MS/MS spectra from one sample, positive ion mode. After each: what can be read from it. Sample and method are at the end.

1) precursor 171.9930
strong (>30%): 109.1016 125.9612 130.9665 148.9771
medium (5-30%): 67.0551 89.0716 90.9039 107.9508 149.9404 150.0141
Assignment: Reads as inorganic or metal-containing ion. (p = 0.80). RT 341 s.

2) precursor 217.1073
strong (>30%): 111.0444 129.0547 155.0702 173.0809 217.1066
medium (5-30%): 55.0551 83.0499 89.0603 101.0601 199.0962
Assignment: [M+H]+ of C10H16O5; a weak lead is Lactone G (AA-DEG), O=C1CCCCC(=O)OCCOCCO1 or something close to it. (p = 0.62). RT 344 s.
Assigned peaks: 217.1066: C10H17O5+ (precursor); 199.0962: C10H15O4+; 173.0809: C8H13O4+; 155.0702: C8H11O3+; 129.0547: C6H9O3+; 111.0444: C6H7O2+; 101.0601: C5H9O2+; 89.0603: C4H9O2+; 83.0499: C5H7O+; 55.0551: C4H7+
Candidates for C10H16O5 [M+H]+, with the chance of each: Lactone G (AA-DEG), O=C1CCCCC(=O)OCCOCCO1 0.41; other 0.59

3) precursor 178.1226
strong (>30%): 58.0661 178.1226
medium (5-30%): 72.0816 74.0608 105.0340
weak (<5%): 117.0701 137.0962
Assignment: Ion C11H16NO+, likely [M+H]+ of C11H15NO; structure open. (p = 0.89). RT 352 s.
Assigned peaks: 178.1226: C11H16NO+ (precursor); 117.0701: C9H9+; 105.0340: C7H5O+; 74.0608: C3H8NO+; 72.0816: C4H10N+; 58.0661: C3H8N+
Candidates for C11H15NO [M+H]+, with the chance of each: 3-(dimethylamino)-1-phenylpropan-1-one, CN(C)CCC(=O)c1ccccc1 0.46; Oc1ccc(CCCN2CC2)cc1 (in silico) 0.06; other 0.48

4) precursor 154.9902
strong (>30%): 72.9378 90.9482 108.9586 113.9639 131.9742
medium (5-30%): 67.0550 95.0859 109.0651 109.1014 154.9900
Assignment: Reads as inorganic or metal-containing ion. (p = 0.80). RT 351 s.

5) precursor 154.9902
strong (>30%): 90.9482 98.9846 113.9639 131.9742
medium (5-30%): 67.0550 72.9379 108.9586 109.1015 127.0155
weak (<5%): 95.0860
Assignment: Reads as inorganic or metal-containing ion. (p = 0.80). RT 371 s.

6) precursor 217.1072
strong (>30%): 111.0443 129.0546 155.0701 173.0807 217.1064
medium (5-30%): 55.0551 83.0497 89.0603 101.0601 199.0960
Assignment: [M+H]+ of C10H16O5; a weak lead is Lactone G (AA-DEG), O=C1CCCCC(=O)OCCOCCO1 or something close to it. (p = 0.62). RT 365 s.
Assigned peaks: 217.1064: C10H17O5+ (precursor); 199.0960: C10H15O4+; 173.0807: C8H13O4+; 155.0701: C8H11O3+; 129.0546: C6H9O3+; 111.0443: C6H7O2+; 101.0601: C5H9O2+; 89.0603: C4H9O2+; 83.0497: C5H7O+; 55.0551: C4H7+
Candidates for C10H16O5 [M+H]+, with the chance of each: Lactone G (AA-DEG), O=C1CCCCC(=O)OCCOCCO1 0.41; other 0.59

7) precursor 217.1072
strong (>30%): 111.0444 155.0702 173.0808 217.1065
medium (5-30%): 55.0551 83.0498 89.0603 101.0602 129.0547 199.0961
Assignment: [M+H]+ of C10H16O5; a weak lead is Lactone G (AA-DEG), O=C1CCCCC(=O)OCCOCCO1 or something close to it. (p = 0.62). RT 375 s.
Assigned peaks: 217.1065: C10H17O5+ (precursor); 199.0961: C10H15O4+; 173.0808: C8H13O4+; 155.0702: C8H11O3+; 129.0547: C6H9O3+; 111.0444: C6H7O2+; 101.0602: C5H9O2+; 89.0603: C4H9O2+; 83.0498: C5H7O+; 55.0551: C4H7+
Candidates for C10H16O5 [M+H]+, with the chance of each: Lactone G (AA-DEG), O=C1CCCCC(=O)OCCOCCO1 0.41; other 0.59

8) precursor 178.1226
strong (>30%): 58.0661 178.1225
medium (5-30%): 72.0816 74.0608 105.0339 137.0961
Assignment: Ion C11H16NO+, likely [M+H]+ of C11H15NO; structure open. (p = 0.84). RT 372 s.
Assigned peaks: 178.1225: C11H16NO+ (precursor); 105.0339: C7H5O+; 74.0608: C3H8NO+; 72.0816: C4H10N+; 58.0661: C3H8N+
Candidates for C11H15NO [M+H]+, with the chance of each: 3-(dimethylamino)-1-phenylpropan-1-one, CN(C)CCC(=O)c1ccccc1 0.07; Phenmetrazine, CC1NCCOC1c1ccccc1 0.06; other 0.87

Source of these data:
Source given for the study: environmental samples
Preparation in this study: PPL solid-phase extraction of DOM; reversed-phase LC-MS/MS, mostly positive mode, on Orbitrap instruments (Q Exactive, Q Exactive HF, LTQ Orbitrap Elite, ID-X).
Sample metadata: method: laboratory 12; extract: PPL solid-phase extraction
Title: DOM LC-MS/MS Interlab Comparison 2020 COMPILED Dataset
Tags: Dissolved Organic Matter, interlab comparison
